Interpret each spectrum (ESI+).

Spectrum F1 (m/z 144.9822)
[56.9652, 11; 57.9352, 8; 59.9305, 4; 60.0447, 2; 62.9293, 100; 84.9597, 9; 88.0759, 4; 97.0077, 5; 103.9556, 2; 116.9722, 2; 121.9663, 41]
Reads as inorganic or metal-containing ion. It comes off at 11.0 min.

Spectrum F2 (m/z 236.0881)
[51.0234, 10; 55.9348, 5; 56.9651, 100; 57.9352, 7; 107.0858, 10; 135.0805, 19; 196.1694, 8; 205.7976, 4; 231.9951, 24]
Small ions: 135.0805 C9H11O+, 107.0858 C8H11+, 51.0234 C4H3+. No formula scored well. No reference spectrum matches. It comes off at 11.0 min.

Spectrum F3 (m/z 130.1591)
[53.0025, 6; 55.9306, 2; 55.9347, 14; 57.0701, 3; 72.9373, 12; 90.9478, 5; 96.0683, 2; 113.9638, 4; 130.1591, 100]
Tentative composition C8H20N+. A better scan would help confirm this. It comes off at 11.0 min.

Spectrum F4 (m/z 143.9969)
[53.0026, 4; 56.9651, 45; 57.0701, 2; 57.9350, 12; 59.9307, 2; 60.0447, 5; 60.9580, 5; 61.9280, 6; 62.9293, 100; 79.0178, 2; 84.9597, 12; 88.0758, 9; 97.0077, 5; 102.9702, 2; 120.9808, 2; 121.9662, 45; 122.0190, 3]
Reads as inorganic or metal-containing ion. It comes off at 11.0 min.

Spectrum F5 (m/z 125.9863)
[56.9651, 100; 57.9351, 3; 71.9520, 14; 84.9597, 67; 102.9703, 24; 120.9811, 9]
Reads as inorganic or metal-containing ion. It comes off at 11.0 min.

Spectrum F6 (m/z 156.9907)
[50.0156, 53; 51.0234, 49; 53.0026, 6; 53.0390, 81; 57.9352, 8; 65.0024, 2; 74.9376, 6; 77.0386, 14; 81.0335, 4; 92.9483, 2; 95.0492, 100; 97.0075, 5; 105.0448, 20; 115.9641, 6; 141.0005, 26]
No formula scored well. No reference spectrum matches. It comes off at 11.0 min.

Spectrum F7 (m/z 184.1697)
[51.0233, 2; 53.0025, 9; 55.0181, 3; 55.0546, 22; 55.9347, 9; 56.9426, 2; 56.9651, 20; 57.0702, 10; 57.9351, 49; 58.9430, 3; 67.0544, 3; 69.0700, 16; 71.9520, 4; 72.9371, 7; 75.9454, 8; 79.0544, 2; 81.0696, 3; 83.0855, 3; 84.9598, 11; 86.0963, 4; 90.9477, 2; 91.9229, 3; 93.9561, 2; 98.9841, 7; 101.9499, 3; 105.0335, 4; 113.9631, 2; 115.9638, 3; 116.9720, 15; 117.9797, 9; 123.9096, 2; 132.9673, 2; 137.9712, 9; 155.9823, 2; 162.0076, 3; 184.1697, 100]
Tentative composition C11H22NO+. It comes off at 11.1 min.

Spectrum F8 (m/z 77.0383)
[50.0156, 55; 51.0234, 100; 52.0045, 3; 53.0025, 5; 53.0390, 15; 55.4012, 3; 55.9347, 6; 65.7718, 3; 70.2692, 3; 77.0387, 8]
Tentative composition C6H5+. It comes off at 11.1 min.
Peak assignments: 50.0156 = C4H2+• | 51.0234 = C4H3+ loss of C2H2 | 77.0387 = C6H5+ precursor

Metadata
Sample origin: Homo sapiens
MS platform: Q Exactive
Clinical group: first episode psychosis
Material: plasma
Project: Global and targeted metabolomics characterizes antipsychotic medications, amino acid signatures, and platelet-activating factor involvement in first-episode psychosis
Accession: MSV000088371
